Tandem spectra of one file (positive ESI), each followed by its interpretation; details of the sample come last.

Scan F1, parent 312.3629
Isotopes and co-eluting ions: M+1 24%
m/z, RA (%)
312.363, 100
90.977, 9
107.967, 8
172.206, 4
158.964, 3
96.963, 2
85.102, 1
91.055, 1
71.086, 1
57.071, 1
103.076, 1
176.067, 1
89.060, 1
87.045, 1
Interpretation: Best ion formula, uncertain: C21H46N+. The call may need more than this one scan. Retention time: 1256 s. CE 27.5.

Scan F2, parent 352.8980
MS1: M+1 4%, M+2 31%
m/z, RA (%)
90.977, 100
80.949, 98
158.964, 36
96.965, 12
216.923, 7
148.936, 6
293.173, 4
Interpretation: Likely inorganic or metal-containing ion. Confidence 0.80. Retention time: 1250 s. CE 27.5.

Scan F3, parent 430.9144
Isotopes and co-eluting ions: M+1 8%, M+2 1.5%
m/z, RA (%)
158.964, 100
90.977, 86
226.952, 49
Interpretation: Probably not a sample metabolite as such: salt cluster ion, C6H6O12Na7+. Confidence 0.84. Retention time: 1247 s. CE 27.5.

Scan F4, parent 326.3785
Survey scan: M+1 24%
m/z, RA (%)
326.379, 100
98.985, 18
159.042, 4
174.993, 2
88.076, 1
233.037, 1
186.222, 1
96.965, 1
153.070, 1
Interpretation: Best ion formula, uncertain: C22H48N+. Retention time: 1250 s. CE 27.5.

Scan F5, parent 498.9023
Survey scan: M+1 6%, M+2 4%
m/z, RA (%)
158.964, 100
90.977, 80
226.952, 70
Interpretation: Probably not a sample metabolite as such: salt cluster ion, C7H3O10F6Na6+. Confidence 0.96. Retention time: 1255 s. CE 27.5.

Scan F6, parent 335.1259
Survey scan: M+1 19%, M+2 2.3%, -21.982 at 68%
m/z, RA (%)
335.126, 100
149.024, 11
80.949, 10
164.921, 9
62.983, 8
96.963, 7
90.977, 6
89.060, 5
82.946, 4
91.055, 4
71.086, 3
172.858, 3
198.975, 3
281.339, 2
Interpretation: The ion is C19H20NaO4+. This ion alone may not settle the call. Retention time: 1263 s. CE 27.5.

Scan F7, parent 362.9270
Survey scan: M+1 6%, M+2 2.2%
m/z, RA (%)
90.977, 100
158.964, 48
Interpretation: Probably not a sample metabolite as such: salt cluster ion, C5H5O10Na6+. Confidence 0.94. Retention time: 1260 s. CE 27.5.

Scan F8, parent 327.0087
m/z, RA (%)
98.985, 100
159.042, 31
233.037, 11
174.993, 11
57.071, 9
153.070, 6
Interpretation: Best ion formula, uncertain: C9H19Cl3O4P+. The spectrum may be mixed. Retention time: 1261 s. CE 27.5.

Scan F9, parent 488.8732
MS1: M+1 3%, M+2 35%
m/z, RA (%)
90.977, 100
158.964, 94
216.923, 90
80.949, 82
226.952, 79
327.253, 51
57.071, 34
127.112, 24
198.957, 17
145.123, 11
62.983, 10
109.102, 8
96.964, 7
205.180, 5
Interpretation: Likely inorganic or metal-containing ion. Confidence 0.80. Retention time: 1247 s. CE 27.5.

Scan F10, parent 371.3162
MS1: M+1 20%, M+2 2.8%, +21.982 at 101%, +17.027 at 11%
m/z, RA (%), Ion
129.055, 100, C6H9O3+
147.066, 94, C6H11O4+
101.060, 51, C5H9O2+
268.264, 48, 
111.045, 37, C6H7O2+
71.086, 29, C5H11+
171.102, 26, C9H15O3+
57.071, 22, C4H9+
91.058, 22, 
66.002, 21, 
231.159, 12, C12H23O4+
96.964, 10, 
285.011, 10, 
189.112, 10, C9H17O4+
Interpretation: Tentatively Di(2-ethylhexyl) adipate, CCCCC(CC)COC(=O)CCCCC(=O)OCC(CC)CCCC (C22H42O4, [M+H]+). Likely class: Fatty Acyls. Confidence 0.68. Retention time: 1250 s. CE 27.5.
Chance of each structure for C22H42O4 [M+H]+: Di(2-ethylhexyl) adipate, CCCCC(CC)COC(=O)CCCCC(=O)OCC(CC)CCCC 68%; Dioctyl adipate, CCCCCCCCOC(=O)CCCCC(=O)OCCCCCCCC 8%; not listed 24%

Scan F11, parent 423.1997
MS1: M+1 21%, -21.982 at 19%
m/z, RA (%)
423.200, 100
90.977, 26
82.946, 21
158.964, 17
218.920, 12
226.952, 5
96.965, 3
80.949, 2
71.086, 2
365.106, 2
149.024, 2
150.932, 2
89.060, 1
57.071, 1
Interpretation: The ion is C20H32NaO8+. This ion alone may not settle the call. Retention time: 1251 s. CE 27.5.

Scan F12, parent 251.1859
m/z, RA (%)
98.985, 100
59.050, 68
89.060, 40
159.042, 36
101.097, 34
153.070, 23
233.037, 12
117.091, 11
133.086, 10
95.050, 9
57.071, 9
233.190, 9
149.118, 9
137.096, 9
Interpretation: Likely formula C12H26O5 ([M+H]+, ion C12H27O5+). The spectrum may be mixed. Retention time: 1264 s. CE 27.5.

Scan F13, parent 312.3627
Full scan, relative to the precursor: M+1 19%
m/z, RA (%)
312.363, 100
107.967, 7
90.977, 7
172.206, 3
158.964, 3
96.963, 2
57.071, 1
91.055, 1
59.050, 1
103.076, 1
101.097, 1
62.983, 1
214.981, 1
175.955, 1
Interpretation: Low-mass fragments fit 172.206 C11H26N+, 103.076 C5H11O2+, 101.097 C6H13O+, 91.055 C7H7+. No formula scored well. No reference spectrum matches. Retention time: 1246 s. CE 27.5.

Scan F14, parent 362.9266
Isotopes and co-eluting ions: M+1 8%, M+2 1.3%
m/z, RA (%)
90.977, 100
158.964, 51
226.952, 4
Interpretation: Probably not a sample metabolite as such: salt cluster ion, C5H5O10Na6+. Confidence 0.94. Retention time: 1249 s. CE 27.5.

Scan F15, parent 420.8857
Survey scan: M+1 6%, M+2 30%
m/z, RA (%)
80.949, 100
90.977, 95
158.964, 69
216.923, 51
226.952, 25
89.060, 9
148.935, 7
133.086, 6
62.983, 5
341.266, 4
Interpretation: Likely inorganic or metal-containing ion. Confidence 0.80. Retention time: 1250 s. CE 27.5.

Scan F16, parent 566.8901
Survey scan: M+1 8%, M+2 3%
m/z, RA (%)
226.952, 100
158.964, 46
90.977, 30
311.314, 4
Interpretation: Probably not a sample metabolite as such: salt cluster ion, C8O8F12Na5+. Confidence 0.82. Retention time: 1263 s. CE 27.5.

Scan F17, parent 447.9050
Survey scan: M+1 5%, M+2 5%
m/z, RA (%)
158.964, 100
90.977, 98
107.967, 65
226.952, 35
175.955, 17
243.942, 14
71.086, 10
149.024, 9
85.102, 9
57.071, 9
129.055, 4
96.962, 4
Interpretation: Likely inorganic or metal-containing ion. Confidence 0.80. Retention time: 1259 s. CE 27.5.

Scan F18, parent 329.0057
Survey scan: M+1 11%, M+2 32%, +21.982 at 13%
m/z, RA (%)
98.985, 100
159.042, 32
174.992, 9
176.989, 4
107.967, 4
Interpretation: Best ion formula, uncertain: C9H19Cl3O4P+. What was isolated is the M+2 isotope of that ion. Retention time: 1263 s. CE 27.5.

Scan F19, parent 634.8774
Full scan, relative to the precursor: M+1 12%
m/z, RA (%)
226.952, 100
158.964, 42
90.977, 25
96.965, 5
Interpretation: Likely inorganic or metal-containing ion. Confidence 0.80. Retention time: 1259 s. CE 27.5.

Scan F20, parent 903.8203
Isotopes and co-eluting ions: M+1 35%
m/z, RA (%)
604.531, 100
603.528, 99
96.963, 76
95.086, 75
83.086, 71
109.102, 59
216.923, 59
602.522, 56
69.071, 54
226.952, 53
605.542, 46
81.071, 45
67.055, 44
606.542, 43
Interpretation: Low-mass fragments fit 109.102 C8H13+, 95.086 C7H11+, 83.086 C6H11+. No formula scored well. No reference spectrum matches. Retention time: 1251 s. CE 27.5.

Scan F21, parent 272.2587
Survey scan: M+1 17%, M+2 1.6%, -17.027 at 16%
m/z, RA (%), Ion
272.259, 100, C16H34NO2+ (precursor)
104.071, 18, C4H10NO2+
58.066, 9, C3H8N+
57.071, 4, C4H9+
90.056, 3, C3H8NO2+
71.086, 3, C5H11+
90.977, 2, 
136.007, 2, 
85.102, 2, C6H13+
96.965, 1, 
254.248, 1, C16H32NO+ (loss of H2O)
135.003, 1, 
109.102, 1, C8H13+
95.086, 1, C7H11+
Interpretation: Likely 2-(Dodecyldimethylammonio)acetate, CCCCCCCCCCCC[N+](C)(C)CC(=O)[O-] or a close isomer (C16H33NO2, [M+H]+). Confidence 0.70. Retention time: 1253 s. CE 27.5.
Chance of each structure for C16H33NO2 [M+H]+: 2-(Dodecyldimethylammonio)acetate, CCCCCCCCCCCC[N+](C)(C)CC(=O)[O-] 70%; not listed 30%

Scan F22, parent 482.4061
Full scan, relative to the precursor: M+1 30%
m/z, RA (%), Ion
89.060, 100, 
133.086, 99, 
177.113, 22, 
149.117, 21, C7H17O3+
283.175, 18, C12H27O7+
96.963, 16, 
71.086, 13, C5H11+
82.946, 7, 
85.102, 7, C6H13+
107.071, 7, C4H11O3+
90.977, 5, 
135.003, 5, 
227.201, 4, C14H27O2+
151.097, 4, C6H15O4+
Interpretation: Likely formula C25H52O7 ([M+NH4]+, ion C25H56NO7+). Likely class: Organooxygen compounds. Confidence 0.87. Retention time: 1251 s. CE 27.5.
Chance of each structure for C25H52O7 [M+NH4]+: CCCCCCCCCCCCCOCCOCCOCCOCCOCCOCCO 24%; CCCCCCCCCCCC(C)OCCOCCOCCOCCOCCOCCO (in silico) 8%; not listed 68%

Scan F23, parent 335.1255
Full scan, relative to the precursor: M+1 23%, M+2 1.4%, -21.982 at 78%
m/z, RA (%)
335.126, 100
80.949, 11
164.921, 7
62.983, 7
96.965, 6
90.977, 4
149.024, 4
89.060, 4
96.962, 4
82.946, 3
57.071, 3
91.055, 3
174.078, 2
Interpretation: The ion is C19H20NaO4+. This ion alone may not settle the call. Retention time: 1252 s. CE 27.5.

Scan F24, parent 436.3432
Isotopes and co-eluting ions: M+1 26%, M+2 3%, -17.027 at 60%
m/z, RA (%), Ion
149.024, 100, C8H5O3+
96.964, 46, 
164.921, 37, 
167.034, 36, C8H7O4+
209.082, 36, C11H13O4+
71.086, 28, C5H11+
232.908, 27, 
96.923, 26, 
57.071, 16, C4H9+
89.060, 12, 
191.070, 9, C11H11O3+
133.086, 9, 
411.952, 7, 
238.950, 7, 
Interpretation: [M+NH4]+ of C26H42O4; a weak lead is Diisononyl phthalate, CC(C)CCCCCCOC(=O)c1ccccc1C(=O)OCCCCCCC(C)C or something close to it. Likely class: Benzene and substituted derivatives. Confidence 0.66. Retention time: 1259 s. CE 27.5.
Chance of each structure for C26H42O4 [M+NH4]+: Diisononyl phthalate, CC(C)CCCCCCOC(=O)c1ccccc1C(=O)OCCCCCCC(C)C 26%; 3-O-pentadecyl 1-O-propyl benzene-1,3-dicarboxylate, CCCCCCCCCCCCCCCOC(=O)c1cccc(C(=O)OCCC)c1 3%; Dinonyl phthalate, CCCCCCCCCOC(=O)c1ccccc1C(=O)OCCCCCCCCC 3%; Octyl decyl phthalate, CCCCCCCCCCOC(=O)c1ccccc1C(=O)OCCCCCCCC 3%; not listed 65%

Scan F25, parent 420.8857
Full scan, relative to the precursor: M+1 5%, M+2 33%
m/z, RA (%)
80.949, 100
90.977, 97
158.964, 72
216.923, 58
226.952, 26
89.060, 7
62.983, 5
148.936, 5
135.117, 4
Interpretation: Likely inorganic or metal-containing ion. Confidence 0.80. Retention time: 1261 s. CE 27.5.

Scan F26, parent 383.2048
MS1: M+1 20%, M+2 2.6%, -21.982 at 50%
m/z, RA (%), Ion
383.205, 100, C18H32NaO7+ (precursor)
327.142, 18, C14H24NaO7+ (loss of C4H8)
267.121, 7, C12H20NaO5+
281.137, 4, C13H22NaO5+
96.963, 2, 
120.988, 1, 
207.063, 1, C9H12NaO4+
95.086, 1, C7H11+
Interpretation: [M+Na]+ of C18H32O7, probably Tributyl citrate, CCCCOC(=O)CC(O)(CC(=O)OCCCC)C(=O)OCCCC. Likely class: Carboxylic acids and derivatives. Confidence 0.89. Retention time: 1258 s. CE 27.5.
Chance of each structure for C18H32O7 [M+Na]+: Tributyl citrate, CCCCOC(=O)CC(O)(CC(=O)OCCCC)C(=O)OCCCC 89%; tris(2-methylpropyl) 2-hydroxypropane-1,2,3-tricarboxylate, CC(C)COC(=O)CC(O)(CC(=O)OCC(C)C)C(=O)OCC(C)C 6%; not listed 5%

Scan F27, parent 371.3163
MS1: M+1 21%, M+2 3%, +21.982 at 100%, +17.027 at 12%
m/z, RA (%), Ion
129.055, 100, C6H9O3+
147.066, 78, C6H11O4+
268.264, 44, 
101.060, 42, C5H9O2+
71.086, 37, C5H11+
111.045, 36, C6H7O2+
171.102, 28, C9H15O3+
57.071, 22, C4H9+
91.058, 16, 
66.002, 13, 
285.010, 11, 
231.160, 9, C12H23O4+
329.085, 9, 
96.963, 8, 
Interpretation: Tentatively Di(2-ethylhexyl) adipate, CCCCC(CC)COC(=O)CCCCC(=O)OCC(CC)CCCC (C22H42O4, [M+H]+). Confidence 0.67. Retention time: 1261 s. CE 27.5.
Chance of each structure for C22H42O4 [M+H]+: Di(2-ethylhexyl) adipate, CCCCC(CC)COC(=O)CCCCC(=O)OCC(CC)CCCC 67%; Dioctyl adipate, CCCCCCCCOC(=O)CCCCC(=O)OCCCCCCCC 8%; not listed 25%

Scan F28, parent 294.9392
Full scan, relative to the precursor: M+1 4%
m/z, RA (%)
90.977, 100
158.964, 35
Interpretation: Likely inorganic or metal-containing ion. Confidence 0.80. Retention time: 1254 s. CE 27.5.

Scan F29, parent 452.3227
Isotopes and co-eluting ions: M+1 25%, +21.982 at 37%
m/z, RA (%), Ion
89.060, 100, C4H9O2+
163.133, 64, C8H19O3+ (piece *OCCOCCOCCCC)
155.071, 63, C8H11O3+
145.123, 54, C8H17O2+ (piece *CCOCCOCCCC)
133.086, 41, C6H13O3+
217.108, 23, C10H17O5+
239.150, 20, C10H23O6+
157.086, 18, C8H13O3+
317.196, 17, 
57.071, 17, C4H9+ (piece *CCCC)
107.071, 16, C4H11O3+
173.081, 16, C8H13O4+
149.118, 13, C7H17O3+
255.160, 13, 
Interpretation: [M+NH4]+ of C22H42O8, probably Bis[2-(2-butoxyethoxy)ethyl] hexandioate, CCCCOCCOCCOC(=O)CCCCC(=O)OCCOCCOCCCC. Confidence 0.72. Retention time: 1256 s. CE 27.5.
Chance of each structure for C22H42O8 [M+NH4]+: Bis[2-(2-butoxyethoxy)ethyl] hexandioate, CCCCOCCOCCOC(=O)CCCCC(=O)OCCOCCOCCCC 72%; not listed 28%

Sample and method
Sample origin: Homo sapiens
Instrument: Thermo Q Exactive Orbitrap
Sample: clinical group: healthy; extract: acetonitrile phase (polar lipids); material: adipose tissue; extraction phase: ACN; chromatography: Reversed phase; Thermo Accucore C18 (150 x 2.1mm,2.6um); sample source: Gluteal WAT
Dataset: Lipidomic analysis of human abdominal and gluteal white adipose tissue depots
